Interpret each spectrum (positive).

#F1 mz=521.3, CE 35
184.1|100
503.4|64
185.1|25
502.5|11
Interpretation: Best ion formula, uncertain: C26H51NO7P+. What was isolated is the M+1 isotope of that ion. Elutes at 38.8 min.

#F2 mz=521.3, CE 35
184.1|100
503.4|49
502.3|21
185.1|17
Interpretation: Best ion formula, uncertain: C26H51NO7P+. What was isolated is the M+1 isotope of that ion. Elutes at 38.8 min.

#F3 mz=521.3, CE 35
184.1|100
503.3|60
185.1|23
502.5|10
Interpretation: Best ion formula, uncertain: C26H51NO7P+. What was isolated is the M+1 isotope of that ion. Elutes at 38.9 min.

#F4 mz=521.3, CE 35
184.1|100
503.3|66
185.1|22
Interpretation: Tentatively the lipid LPC 18:2 (C26H50NO7P, [M+H]+). What was isolated is the M+1 isotope of that ion. (p = 0.67). Elutes at 38.9 min.

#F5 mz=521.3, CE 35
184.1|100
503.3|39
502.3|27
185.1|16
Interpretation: Best ion formula, uncertain: C26H51NO7P+. What was isolated is the M+1 isotope of that ion. Elutes at 38.9 min.

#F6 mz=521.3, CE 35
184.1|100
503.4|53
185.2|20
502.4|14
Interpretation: Best ion formula, uncertain: C26H51NO7P+. What was isolated is the M+1 isotope of that ion. Elutes at 38.9 min.

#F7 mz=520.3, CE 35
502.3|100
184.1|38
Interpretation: Best ion formula, uncertain: C26H51NO7P+. A better scan would help confirm this. Elutes at 39.5 min.

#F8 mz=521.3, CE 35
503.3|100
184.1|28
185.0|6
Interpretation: Best ion formula, uncertain: C26H51NO7P+. What was isolated is the M+1 isotope of that ion. Elutes at 39.6 min.

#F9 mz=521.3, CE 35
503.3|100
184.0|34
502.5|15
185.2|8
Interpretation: Best ion formula, uncertain: C26H51NO7P+. What was isolated is the M+1 isotope of that ion. Elutes at 39.6 min.

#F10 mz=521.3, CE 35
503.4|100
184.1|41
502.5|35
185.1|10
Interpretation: Best ion formula, uncertain: C26H51NO7P+. What was isolated is the M+1 isotope of that ion. Elutes at 39.6 min.

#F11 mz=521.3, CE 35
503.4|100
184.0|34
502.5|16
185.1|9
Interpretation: Best ion formula, uncertain: C26H51NO7P+. What was isolated is the M+1 isotope of that ion. Elutes at 39.6 min.

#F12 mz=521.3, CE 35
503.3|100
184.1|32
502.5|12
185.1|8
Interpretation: Best ion formula, uncertain: C26H51NO7P+. What was isolated is the M+1 isotope of that ion. Elutes at 39.7 min.

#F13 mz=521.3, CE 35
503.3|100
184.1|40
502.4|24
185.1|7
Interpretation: Tentatively the lipid LPC 18:2 (C26H51NO7P, [M]+). What was isolated is the M+1 isotope of that ion. (p = 0.65). Elutes at 39.7 min.

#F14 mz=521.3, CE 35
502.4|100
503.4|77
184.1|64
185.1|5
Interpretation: Best ion formula, uncertain: C26H51NO7P+. What was isolated is the M+1 isotope of that ion. Elutes at 39.8 min.

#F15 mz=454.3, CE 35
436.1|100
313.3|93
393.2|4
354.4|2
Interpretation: Best ion formula, uncertain: C21H45NO7P+. A better scan would help confirm this. Elutes at 39.8 min.

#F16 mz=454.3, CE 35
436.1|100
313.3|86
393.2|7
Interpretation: Best ion formula, uncertain: C21H45NO7P+. A better scan would help confirm this. Elutes at 39.9 min.

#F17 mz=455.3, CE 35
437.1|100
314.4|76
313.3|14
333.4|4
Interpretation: Best ion formula, uncertain: C21H45NO7P+. What was isolated is the M+1 isotope of that ion. Elutes at 39.9 min.

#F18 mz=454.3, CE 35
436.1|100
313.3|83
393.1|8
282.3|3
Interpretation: Best ion formula, uncertain: C21H45NO7P+. A better scan would help confirm this. Elutes at 39.9 min.

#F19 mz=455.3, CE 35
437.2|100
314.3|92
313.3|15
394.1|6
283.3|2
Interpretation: Best ion formula, uncertain: C21H45NO7P+. What was isolated is the M+1 isotope of that ion. Elutes at 39.9 min.

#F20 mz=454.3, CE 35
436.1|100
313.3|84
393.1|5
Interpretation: Best ion formula, uncertain: C21H45NO7P+. A better scan would help confirm this. Elutes at 40.0 min.

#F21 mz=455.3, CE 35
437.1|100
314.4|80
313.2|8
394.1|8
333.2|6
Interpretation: Best ion formula, uncertain: C21H45NO7P+. What was isolated is the M+1 isotope of that ion. Elutes at 40.0 min.

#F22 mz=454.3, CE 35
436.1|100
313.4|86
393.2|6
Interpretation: Best ion formula, uncertain: C21H45NO7P+. A better scan would help confirm this. Elutes at 40.0 min.

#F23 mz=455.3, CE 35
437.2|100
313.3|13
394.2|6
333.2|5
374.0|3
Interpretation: Best ion formula, uncertain: C21H45NO7P+. What was isolated is the M+1 isotope of that ion. Elutes at 40.0 min.

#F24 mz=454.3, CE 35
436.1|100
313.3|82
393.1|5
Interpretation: Best ion formula, uncertain: C21H45NO7P+. A better scan would help confirm this. Elutes at 40.0 min.

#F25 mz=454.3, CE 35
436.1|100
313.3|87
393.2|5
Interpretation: Best ion formula, uncertain: C21H45NO7P+. A better scan would help confirm this. Elutes at 40.1 min.

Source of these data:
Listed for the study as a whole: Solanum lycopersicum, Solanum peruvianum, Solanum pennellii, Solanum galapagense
Mass spectrometer: LTQ-FT (Thermo Fisher Scientific)
This injection: cultivar: LA0372; tissue: fruit; organism: Solanum peruvianum
Data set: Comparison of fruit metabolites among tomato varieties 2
